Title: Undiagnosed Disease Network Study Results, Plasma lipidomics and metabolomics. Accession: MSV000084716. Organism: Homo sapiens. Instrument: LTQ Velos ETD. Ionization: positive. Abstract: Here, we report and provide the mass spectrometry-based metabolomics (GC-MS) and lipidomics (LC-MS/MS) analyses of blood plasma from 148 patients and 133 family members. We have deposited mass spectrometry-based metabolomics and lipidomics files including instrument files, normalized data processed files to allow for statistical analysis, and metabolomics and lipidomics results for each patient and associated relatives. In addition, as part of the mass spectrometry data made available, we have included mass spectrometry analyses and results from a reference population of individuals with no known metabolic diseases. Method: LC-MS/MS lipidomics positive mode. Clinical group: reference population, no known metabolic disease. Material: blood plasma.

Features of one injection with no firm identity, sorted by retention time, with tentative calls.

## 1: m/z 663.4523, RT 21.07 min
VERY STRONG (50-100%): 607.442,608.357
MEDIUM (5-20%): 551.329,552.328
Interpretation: The ion is C42H64O4P+. This scan alone may not settle the call. Much of the strong signal is not assigned to this ion.

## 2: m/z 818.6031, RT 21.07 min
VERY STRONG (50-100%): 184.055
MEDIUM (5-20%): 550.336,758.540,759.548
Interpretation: Best ion formula, uncertain: C48H85NO7P+. This scan alone may not settle the call. Much of the strong signal is not assigned to this ion.

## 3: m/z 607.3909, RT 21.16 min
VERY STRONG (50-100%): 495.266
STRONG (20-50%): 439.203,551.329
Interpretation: Likely formula C38H55O4P ([M+H]+, ion C38H56O4P+). Estimated probability 0.88.
Structure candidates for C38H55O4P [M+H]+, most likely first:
CC(C)(C)c1ccc(OP(=O)(Oc2ccc(C(C)(C)C)cc2C(C)(C)C)Oc2ccc(C(C)(C)C)cc2C(C)(C)C)cc1 (in silico) (0.16)
(2-tert-butylphenyl) bis(2,4-ditert-butylphenyl) phosphate, CC(C)(C)c1ccc(OP(=O)(Oc2ccccc2C(C)(C)C)Oc2ccc(C(C)(C)C)cc2C(C)(C)C)c(C(C)(C)C)c1 (0.04)
other (0.80)
Peaks:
551.329 C34H48O4P+
495.266 C30H40O4P+
439.203 C26H32O4P+

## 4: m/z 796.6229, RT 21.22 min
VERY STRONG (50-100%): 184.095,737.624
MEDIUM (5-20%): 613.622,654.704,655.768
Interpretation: Best ion formula, uncertain: C46H87NO7P+.

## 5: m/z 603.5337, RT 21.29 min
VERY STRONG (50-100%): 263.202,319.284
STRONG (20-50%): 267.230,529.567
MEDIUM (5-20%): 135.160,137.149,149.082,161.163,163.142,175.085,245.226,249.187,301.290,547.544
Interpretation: Best ion formula, uncertain: C39H71O4+. Estimated probability 0.56.
Peaks:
547.544 C37H71O2+
319.284 C18H39O4+
301.290 C22H37+
263.202 C17H27O2+
245.226 C18H29+

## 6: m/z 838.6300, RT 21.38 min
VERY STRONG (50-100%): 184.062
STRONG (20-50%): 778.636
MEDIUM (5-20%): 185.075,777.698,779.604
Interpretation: Best ion formula, uncertain: C48H89NO8P+. This scan alone may not settle the call.

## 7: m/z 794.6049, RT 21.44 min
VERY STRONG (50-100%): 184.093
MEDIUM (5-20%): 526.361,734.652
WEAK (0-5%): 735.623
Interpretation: Best ion formula, uncertain: C46H85NO7P+.

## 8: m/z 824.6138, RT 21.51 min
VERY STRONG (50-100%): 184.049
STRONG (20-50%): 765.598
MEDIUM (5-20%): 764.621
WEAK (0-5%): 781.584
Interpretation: Best ion formula, uncertain: C47H87NO8P+. This scan alone may not settle the call. Estimated probability 0.78.
